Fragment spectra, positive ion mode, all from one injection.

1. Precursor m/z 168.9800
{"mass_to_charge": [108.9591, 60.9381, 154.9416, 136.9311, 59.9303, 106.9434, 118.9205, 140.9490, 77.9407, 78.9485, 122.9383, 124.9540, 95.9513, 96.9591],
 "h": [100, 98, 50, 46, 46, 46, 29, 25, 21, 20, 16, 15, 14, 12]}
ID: Reads as inorganic or metal-containing ion. The spectrum may be mixed. It comes off at 785 s. CE 60.

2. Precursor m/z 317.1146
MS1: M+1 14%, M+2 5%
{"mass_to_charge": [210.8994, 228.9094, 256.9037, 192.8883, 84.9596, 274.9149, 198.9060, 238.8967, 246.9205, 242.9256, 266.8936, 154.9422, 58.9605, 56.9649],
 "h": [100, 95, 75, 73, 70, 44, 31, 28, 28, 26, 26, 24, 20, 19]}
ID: Ion formula C16H22KO4+; adduct and structure open. Another ion of the same compound would help confirm this. Much of the strong signal is not assigned to this ion. It comes off at 786 s. CE 60.

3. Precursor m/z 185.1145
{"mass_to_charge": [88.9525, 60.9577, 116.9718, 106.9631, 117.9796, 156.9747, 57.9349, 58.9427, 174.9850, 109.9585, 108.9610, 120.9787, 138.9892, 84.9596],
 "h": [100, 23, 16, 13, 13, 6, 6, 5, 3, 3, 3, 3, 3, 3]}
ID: Reads as inorganic or metal-containing ion. The spectrum may be mixed. It comes off at 786 s. CE 60.

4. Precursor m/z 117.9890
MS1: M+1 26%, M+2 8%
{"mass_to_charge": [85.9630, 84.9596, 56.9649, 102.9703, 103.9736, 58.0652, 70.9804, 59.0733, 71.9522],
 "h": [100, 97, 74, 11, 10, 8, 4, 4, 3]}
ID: Reads as inorganic or metal-containing ion. It comes off at 786 s. CE 60.

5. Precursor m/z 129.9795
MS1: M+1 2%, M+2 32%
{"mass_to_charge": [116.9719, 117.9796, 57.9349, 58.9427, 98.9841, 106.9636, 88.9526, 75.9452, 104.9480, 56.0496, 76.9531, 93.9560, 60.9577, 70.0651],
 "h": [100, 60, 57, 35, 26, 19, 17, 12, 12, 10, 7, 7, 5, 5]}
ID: Reads as inorganic or metal-containing ion. It comes off at 786 s. CE 60.

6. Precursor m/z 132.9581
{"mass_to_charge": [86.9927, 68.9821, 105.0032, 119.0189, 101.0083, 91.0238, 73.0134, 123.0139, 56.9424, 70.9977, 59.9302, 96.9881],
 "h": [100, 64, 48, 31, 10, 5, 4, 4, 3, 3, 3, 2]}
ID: Reads as inorganic or metal-containing ion. A better scan would help confirm this. The spectrum may be mixed. It comes off at 786 s. CE 60.

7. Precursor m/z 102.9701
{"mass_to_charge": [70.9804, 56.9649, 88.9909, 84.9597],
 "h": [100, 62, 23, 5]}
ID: Reads as inorganic or metal-containing ion. The spectrum may be mixed. It comes off at 786 s. CE 60.

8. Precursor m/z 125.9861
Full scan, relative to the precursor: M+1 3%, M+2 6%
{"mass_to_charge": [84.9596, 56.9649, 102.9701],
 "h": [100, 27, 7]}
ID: Reads as inorganic or metal-containing ion. It comes off at 787 s. CE 60.

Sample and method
Sample origin: Quercus ilex
Instrument: Thermo Q Exactive Orbitrap
Method: positive mode
Treatment: control (watered, not inoculated)
Time: day 12
Material: leaf
Run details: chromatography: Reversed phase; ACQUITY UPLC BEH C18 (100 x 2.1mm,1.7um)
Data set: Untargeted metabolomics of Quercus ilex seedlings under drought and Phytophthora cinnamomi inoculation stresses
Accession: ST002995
